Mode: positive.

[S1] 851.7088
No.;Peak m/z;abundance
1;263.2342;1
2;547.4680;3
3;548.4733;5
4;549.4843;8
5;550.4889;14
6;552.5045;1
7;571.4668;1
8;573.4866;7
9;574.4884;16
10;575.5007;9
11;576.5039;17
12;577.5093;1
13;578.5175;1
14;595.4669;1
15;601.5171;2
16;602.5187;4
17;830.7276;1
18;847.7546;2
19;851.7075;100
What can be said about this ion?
Composition C53H96NaO6+; not identified further. This ion alone may not settle the call. It comes off at 10.2 min.

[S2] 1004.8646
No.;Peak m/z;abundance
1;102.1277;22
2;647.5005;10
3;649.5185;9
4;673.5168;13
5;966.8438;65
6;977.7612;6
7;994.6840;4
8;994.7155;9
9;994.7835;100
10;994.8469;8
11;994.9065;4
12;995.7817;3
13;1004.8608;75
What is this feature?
Fragment formulas: 966.8438 C62H112NO6+, 647.5005 C43H67O4+. Tentative composition C65H114NO6+. It comes off at 10.1 min.

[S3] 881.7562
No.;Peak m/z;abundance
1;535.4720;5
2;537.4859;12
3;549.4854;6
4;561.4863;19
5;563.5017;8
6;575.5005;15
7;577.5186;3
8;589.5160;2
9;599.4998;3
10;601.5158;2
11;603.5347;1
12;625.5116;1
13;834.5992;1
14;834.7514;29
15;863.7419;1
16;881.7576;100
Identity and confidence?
Tentative composition C57H101O6+. This ion alone may not settle the call. Confidence 0.72. It comes off at 10.3 min.

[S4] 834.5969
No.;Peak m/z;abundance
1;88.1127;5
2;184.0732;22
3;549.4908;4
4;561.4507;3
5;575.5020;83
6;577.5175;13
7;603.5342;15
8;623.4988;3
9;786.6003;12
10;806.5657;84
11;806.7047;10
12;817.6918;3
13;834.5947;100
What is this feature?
Precursor loses C2H4 to 806.5657. Small ions: 88.1127 C5H14N+. It comes off at 9.6 min.

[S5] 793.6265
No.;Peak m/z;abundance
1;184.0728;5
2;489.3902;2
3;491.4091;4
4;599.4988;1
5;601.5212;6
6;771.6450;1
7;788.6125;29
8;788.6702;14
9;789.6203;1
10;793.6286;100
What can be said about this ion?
Tentative composition C49H86NaO6+. This ion alone may not settle the call. It comes off at 9.5 min.

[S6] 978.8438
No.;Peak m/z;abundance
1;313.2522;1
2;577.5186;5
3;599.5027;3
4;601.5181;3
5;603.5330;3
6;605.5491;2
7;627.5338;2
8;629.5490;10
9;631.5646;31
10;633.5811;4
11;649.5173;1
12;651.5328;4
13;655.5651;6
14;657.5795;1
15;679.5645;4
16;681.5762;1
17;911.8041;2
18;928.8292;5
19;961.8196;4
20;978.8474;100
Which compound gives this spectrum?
Precursor loses NH3 to 961.8196. Tentative composition C63H112NO6+. It comes off at 10.8 min.

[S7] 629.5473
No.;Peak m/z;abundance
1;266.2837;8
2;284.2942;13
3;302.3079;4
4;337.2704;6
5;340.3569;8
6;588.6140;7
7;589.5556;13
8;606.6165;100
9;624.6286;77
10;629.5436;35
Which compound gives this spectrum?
Reads as inorganic or metal-containing ion. Confidence 0.80. It comes off at 8.7 min.

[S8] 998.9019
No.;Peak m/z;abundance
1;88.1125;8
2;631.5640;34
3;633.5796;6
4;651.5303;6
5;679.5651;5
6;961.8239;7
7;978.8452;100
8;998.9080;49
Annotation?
Tentative composition C64H120NO6+. A better scan would help confirm this. Some main peaks are unassigned, so the spectrum may be mixed. It comes off at 10.8 min.

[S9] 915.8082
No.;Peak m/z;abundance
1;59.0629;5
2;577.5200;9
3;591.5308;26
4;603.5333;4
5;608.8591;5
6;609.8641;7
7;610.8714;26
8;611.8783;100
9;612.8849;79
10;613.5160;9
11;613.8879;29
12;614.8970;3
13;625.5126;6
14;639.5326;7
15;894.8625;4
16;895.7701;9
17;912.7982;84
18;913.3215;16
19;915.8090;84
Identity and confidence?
Tentative composition C57H107N2O6+. This ion alone may not settle the call. Some main peaks are unassigned, so the spectrum may be mixed. It comes off at 10.5 min.

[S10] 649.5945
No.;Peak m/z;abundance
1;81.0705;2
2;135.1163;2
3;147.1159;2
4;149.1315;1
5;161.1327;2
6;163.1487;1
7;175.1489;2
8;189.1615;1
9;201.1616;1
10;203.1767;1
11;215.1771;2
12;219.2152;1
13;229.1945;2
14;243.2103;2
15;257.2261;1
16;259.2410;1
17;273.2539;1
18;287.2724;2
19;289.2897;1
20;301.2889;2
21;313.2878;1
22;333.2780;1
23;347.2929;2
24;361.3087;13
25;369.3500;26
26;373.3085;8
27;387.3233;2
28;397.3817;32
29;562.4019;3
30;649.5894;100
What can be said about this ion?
[M+H]+ of C45H76O2; a weak lead is CCCCCC=CCC=CCCCCCC(=O)OC1CCC2(C)C(=CCC3C2CCC2(C)C(C(C)CCC(CC)C(C)C)CCC32)C1 or something close to it. Likely class: Steroids and steroid derivatives. Confidence 0.52. It comes off at 10.8 min.
Chance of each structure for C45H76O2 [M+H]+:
  CCCCCC=CCC=CCCCCCC(=O)OC1CCC2(C)C(=CCC3C2CCC2(C)C(C(C)CCC(CC)C(C)C)CCC32)C1, p=29%
  CCC=CCC=CCC=CCCCCCCCC(=O)OC1CCC2(C)C(CCC3C2CCC2(C)C(C(C)CCCC(C)C)CCC32)C1, p=13%
  something else, p=58%

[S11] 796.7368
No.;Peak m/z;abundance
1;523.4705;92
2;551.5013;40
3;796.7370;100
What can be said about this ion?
Tentative composition C49H98NO6+. It comes off at 10.4 min.

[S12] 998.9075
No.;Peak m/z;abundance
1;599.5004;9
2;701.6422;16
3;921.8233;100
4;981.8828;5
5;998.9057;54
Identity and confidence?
Tentative composition C64H120NO6+. It comes off at 11.4 min.

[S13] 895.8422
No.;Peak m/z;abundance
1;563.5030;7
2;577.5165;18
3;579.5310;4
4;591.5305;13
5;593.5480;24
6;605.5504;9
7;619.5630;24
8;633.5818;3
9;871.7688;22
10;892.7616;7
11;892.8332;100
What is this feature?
Tentative composition C55H111N2O6+. This ion alone may not settle the call. It comes off at 11.0 min.

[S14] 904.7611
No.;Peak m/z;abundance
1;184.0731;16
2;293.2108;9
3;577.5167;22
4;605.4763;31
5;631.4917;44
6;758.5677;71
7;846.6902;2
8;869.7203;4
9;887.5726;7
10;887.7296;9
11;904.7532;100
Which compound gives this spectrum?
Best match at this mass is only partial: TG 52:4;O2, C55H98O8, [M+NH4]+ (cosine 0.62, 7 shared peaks). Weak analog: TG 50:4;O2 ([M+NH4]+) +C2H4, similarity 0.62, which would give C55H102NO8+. It comes off at 9.0 min.

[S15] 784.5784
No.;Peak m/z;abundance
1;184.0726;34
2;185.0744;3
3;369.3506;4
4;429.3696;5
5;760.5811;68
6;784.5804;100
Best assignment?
Tentative composition C44H83NO8P+. It comes off at 11.4 min.

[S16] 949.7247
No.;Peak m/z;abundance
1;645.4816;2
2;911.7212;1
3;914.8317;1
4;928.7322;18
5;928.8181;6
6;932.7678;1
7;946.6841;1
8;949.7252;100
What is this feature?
Composition C61H98NaO6+; not identified further. This ion alone may not settle the call. It comes off at 10.1 min.

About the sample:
Organism: Mus musculus
Study design: Mouse dams were fed control, Mediterranean or Western high-fat diets, with or without bisphenol A, before and during pregnancy and lactation. Offspring were weaned onto control diet and their plasma was profiled by untargeted LC-MS at 10 months. The study asks whether prenatal diet affects metabolic programming.
Sample metadata: treatment: maternal control diet, no BPA; material: plasma; time: 10 months
Study: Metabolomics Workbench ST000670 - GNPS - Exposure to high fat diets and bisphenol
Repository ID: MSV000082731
